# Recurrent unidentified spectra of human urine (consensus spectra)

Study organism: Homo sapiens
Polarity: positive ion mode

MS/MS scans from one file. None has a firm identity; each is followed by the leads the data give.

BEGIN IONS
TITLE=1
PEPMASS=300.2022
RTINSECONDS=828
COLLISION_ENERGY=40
89.0600 100 C4H9O2+
133.0863 14 C6H13O3+
199.0758 7
275.0512 7
END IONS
Tentatively Hexaethylene glycol, OCCOCCOCCOCCOCCOCCO or a related isomer (C12H26O7, [M+NH4]+). Class: Organooxygen compounds. A better scan would help confirm this.
Possible structures for C12H26O7 [M+NH4]+ (probability): Hexaethylene glycol, OCCOCCOCCOCCOCCOCCO, p=0.39 | not listed, p=0.61

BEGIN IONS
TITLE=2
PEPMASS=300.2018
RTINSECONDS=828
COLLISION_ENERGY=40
62.0600 7
84.9597 7
89.0599 100 C4H9O2+
98.9752 6
112.0391 6
116.9856 6
133.0858 18 C6H13O3+
141.0783 7
175.0067 5
178.2275 10
192.9972 6
193.0170 18
194.9959 6
198.0235 5
211.0269 10
220.0573 7
274.0558 9
275.0499 9
END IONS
[M+NH4]+ of C12H26O7; best candidate, uncertain: Hexaethylene glycol, OCCOCCOCCOCCOCCOCCO. Class: Organooxygen compounds.
Possible structures for C12H26O7 [M+NH4]+ (probability): Hexaethylene glycol, OCCOCCOCCOCCOCCOCCO, p=0.56 | not listed, p=0.44

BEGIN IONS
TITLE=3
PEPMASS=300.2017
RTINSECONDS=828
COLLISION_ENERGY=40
56.9648 5
85.0283 7 C4H5O2+
89.0599 100 C4H9O2+
133.0284 6
133.0860 13 C6H13O3+
144.0442 7
158.9885 12
191.9954 13
192.9935 6
236.0229 9
END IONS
[M+NH4]+ of C12H26O7; best candidate, uncertain: Hexaethylene glycol, OCCOCCOCCOCCOCCOCCO.
Possible structures for C12H26O7 [M+NH4]+ (probability): Hexaethylene glycol, OCCOCCOCCOCCOCCOCCO, p=0.56 | not listed, p=0.44

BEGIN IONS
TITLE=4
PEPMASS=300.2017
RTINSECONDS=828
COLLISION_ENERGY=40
56.9648 7
68.0873 4
84.9598 5
85.0284 5 C4H5O2+
89.0599 100 C4H9O2+
112.9094 4
116.9857 7
133.0858 15 C6H13O3+
146.1046 5
152.0707 8 C8H10NO2+
161.1450 4
193.0170 12
198.0237 6
211.0274 8
218.0293 6
220.0579 6
274.0550 10
275.0497 5
END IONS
[M+NH4]+ of C12H26O7; best candidate, uncertain: Hexaethylene glycol, OCCOCCOCCOCCOCCOCCO. A better scan would help confirm this.
Possible structures for C12H26O7 [M+NH4]+ (probability): Hexaethylene glycol, OCCOCCOCCOCCOCCOCCO, p=0.52 | not listed, p=0.48

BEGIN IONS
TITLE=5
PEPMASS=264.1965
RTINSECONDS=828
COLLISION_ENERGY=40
58.0654 100 C3H8N+
84.9600 10
END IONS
Tentatively Tramadol, COc1cccc(C2(O)CCCCC2CN(C)C)c1 or a related isomer (C16H25NO2, [M+H]+).
Possible structures for C16H25NO2 [M+H]+ (probability): Tramadol, COc1cccc(C2(O)CCCCC2CN(C)C)c1, p=0.33 | Desvenlafaxine, CN(C)CC(c1ccc(O)cc1)C1(O)CCCCC1, p=0.12 | CC1CCCC(CN(C)C)C1(O)c1cccc(O)c1, p=0.04 | not listed, p=0.51

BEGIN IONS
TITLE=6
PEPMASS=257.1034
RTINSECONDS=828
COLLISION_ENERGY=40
159.0921 8 C10H11N2+ loss of C3H2N2O2
171.0791 8
186.1026 100 C11H12N3+ loss of C2HNO2
214.0977 18 C12H12N3O+ loss of HNCO
257.1031 11 C13H13N4O2+ (precursor)
END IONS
Likely Lumiflavin, Cc1cc2nc3c(O)nc(=O)nc-3n(C)c2cc1C (C13H12N4O2, [M+H]+). Class: Pteridines and derivatives.
Possible structures for C13H12N4O2 [M+H]+ (probability): Lumiflavin, Cc1cc2nc3c(O)nc(=O)nc-3n(C)c2cc1C, p=0.79 | not listed, p=0.21

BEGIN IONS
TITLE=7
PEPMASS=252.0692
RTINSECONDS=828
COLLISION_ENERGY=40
56.9648 7
84.9599 5
104.1072 5
140.0167 8 C6H6NOS+
165.9714 9
168.0117 48 C7H6NO2S+ loss of C5H8O
168.0481 5 C8H10NOS+ loss of C4H4O2
176.0709 12 C10H10NO2+ loss of C2H4OS
177.0786 18 C10H11NO2+•
183.9821 10
190.9346 9
192.0482 44 C10H10NOS+ loss of C2H4O2
196.0605 8
200.9188 11
208.9771 8
210.0587 100 C10H12NO2S+ loss of C2H2O
211.0649 5
229.0748 16
END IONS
C12H14NO3S+; most likely C12H13NO3S as [M+H]+. No structure assigned.

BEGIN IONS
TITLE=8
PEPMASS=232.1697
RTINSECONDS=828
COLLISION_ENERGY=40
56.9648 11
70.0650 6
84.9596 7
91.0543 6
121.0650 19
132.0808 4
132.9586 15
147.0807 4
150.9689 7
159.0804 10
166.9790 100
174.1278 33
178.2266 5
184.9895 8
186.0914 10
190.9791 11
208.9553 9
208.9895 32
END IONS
Best ion formula, uncertain: C15H22NO+. Some main peaks are unassigned, so the spectrum may be mixed.

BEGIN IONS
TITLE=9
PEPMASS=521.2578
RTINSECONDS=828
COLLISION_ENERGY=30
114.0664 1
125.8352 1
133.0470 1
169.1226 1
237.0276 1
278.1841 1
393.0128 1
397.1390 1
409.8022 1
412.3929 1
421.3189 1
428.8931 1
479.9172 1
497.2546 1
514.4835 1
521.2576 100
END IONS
Best ion formula, uncertain: C22H42NaO12+. This ion alone may not settle the call.

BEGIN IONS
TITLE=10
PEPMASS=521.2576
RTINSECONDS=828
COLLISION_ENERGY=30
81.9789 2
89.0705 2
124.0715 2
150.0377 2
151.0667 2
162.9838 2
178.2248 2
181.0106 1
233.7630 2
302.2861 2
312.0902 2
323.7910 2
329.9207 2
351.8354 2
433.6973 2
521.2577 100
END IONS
Best ion formula, uncertain: C22H42NaO12+. This ion alone may not settle the call.

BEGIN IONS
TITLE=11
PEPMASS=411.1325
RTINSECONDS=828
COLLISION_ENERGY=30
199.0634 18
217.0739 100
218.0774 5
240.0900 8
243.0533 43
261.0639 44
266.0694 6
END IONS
Reads as metal adduct ion.

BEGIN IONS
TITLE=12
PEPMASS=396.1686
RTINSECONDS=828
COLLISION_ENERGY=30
85.0284 9 C4H5O2+
97.1013 25 C7H13+
115.0578 29 C6H11S+
123.0803 10 C8H11O+
125.0962 77 C8H13O+
141.0182 10 C6H5O4+
143.1068 21 C8H15O2+
202.0863 9 C12H12NO2+
202.1251 7
203.1102 100 C10H19O2S+
219.1012 10 C13H15O3+
220.0425 13
220.0957 26
220.1360 18 C10H22NO2S+
265.1074 7 C14H17O5+
301.1282 15 C14H21O7+ loss of C2H9NOS
343.1216 7 C16H23O6S+ loss of 2 H2O + NH3
361.1322 7 C16H25O7S+ loss of H2O + NH3
END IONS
Best ion formula, uncertain: C16H30NO8S+.

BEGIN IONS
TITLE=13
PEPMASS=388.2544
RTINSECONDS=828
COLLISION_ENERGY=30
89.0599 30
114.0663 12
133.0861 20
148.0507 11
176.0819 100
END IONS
Best ion formula, uncertain: C16H38NO9+. A better scan would help confirm this.

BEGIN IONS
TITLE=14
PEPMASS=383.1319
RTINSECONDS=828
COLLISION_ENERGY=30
95.0854 5 C7H11+
189.0899 5 C10H14NaO2+
189.1282 4 C13H17O+
207.0659 10 C11H11O4+
207.0997 100 C10H16NaO3+
219.7461 4
238.0525 7
279.0788 5
297.0905 6
303.0168 5
313.8929 7
331.9030 11
383.1311 5 C16H24NaO9+ (precursor)
END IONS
Composition C16H24NaO9+; not identified further. A better scan would help confirm this.

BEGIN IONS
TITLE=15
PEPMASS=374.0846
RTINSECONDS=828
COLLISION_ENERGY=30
85.0281 15 C4H5O2+
114.0658 6
130.0648 6 C9H8N+
135.1164 6 C10H15+
148.0033 9
181.0106 5 C6H6NaO5+
197.1146 44
198.0523 77 C10H9NNaO2+
198.1179 6
199.0211 5 C6H8NaO6+
199.0421 6
199.0641 6
217.0313 10 C6H10NaO7+
264.0630 6 C14H11NNaO3+
294.0739 6 C15H13NNaO4+ loss of CH4O4
328.0801 6 C15H15NNaO6+ loss of CH2O2
356.0741 13 C16H15NNaO7+ loss of H2O
374.0846 100 C16H17NNaO8+ (precursor)
END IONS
Best ion formula, uncertain: C16H17NNaO8+.

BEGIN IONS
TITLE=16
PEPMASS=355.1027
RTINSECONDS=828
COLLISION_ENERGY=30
141.0182 4 C6H5O4+
179.0704 100 C10H11O3+
308.9005 9
END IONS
Best ion formula, uncertain: C16H19O9+.

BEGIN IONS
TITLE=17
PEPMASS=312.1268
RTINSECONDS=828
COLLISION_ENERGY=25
126.0222 22 C2H8NO3S+
159.1171 100 C12H15+
312.1224 7
END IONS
C15H22NO4S+; most likely C15H21NO4S as [M+H]+. No structure assigned.
Possible structures for C15H21NO4S [M+H]+ (probability): O=C(NCCS(=O)(=O)O)C(c1ccccc1)C1CCCC1 (in silico), p=0.12 | not listed, p=0.88

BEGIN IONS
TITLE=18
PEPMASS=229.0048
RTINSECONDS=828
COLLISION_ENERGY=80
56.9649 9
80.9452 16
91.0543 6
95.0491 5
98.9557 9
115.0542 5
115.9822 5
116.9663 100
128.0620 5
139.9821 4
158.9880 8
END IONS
No formula scored well. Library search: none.

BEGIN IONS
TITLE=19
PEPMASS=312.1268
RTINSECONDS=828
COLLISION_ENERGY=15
126.0222 56 C2H8NO3S+
159.1171 100 C12H15+
312.1239 26 C15H22NO4S+ (precursor)
END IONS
C15H22NO4S+; most likely C15H21NO4S as [M+H]+. No structure assigned.
Possible structures for C15H21NO4S [M+H]+ (probability): O=C(NCCS(=O)(=O)O)C(c1ccccc1)C1CCCC1 (in silico), p=0.12 | not listed, p=0.88

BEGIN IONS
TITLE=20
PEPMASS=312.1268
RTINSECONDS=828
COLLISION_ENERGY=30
126.0222 16 C2H8NO3S+
159.1170 100 C12H15+
END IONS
C15H22NO4S+; most likely C15H21NO4S as [M+H]+. No structure assigned.
Possible structures for C15H21NO4S [M+H]+ (probability): O=C(NCCS(=O)(=O)O)C(c1ccccc1)C1CCCC1 (in silico), p=0.12 | not listed, p=0.88

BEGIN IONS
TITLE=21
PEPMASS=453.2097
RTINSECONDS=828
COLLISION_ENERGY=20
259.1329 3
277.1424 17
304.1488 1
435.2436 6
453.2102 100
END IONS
Best ion formula, uncertain: C18H38KO10+. This ion alone may not settle the call.

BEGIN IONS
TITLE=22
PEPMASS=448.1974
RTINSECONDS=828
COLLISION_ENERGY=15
183.0808 11 C13H11O+
197.0964 100 C14H13O+
272.1649 17 C17H22NO2+
359.1128 31 C19H19O7+ loss of C4H11NO
373.1286 21 C20H21O7+ loss of C3H9NO
448.1980 16 C23H30NO8+ (precursor)
END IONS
Best ion formula, uncertain: C23H30NO8+.

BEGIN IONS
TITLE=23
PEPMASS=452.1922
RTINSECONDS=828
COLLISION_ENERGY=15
276.1237 1 C15H18NO4+
276.1597 7 C16H22NO3+
317.1961 1
331.1295 1
434.2395 1
452.1919 100 C22H30NO9+ (precursor)
END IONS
Best ion formula, uncertain: C22H30NO9+. A better scan would help confirm this.

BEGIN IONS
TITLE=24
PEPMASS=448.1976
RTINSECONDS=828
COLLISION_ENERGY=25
183.0808 18 C13H11O+
197.0964 100 C14H13O+
359.1131 19 C19H19O7+ loss of C4H11NO
END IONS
Best ion formula, uncertain: C23H30NO8+.

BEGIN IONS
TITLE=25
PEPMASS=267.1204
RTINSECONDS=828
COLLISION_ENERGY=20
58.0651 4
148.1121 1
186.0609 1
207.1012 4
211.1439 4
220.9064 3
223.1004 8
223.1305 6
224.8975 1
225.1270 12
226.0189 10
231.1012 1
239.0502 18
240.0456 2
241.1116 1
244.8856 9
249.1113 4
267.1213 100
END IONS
Best ion formula, uncertain: C12H20NaO5+. This spectrum alone may not be enough to confirm it.
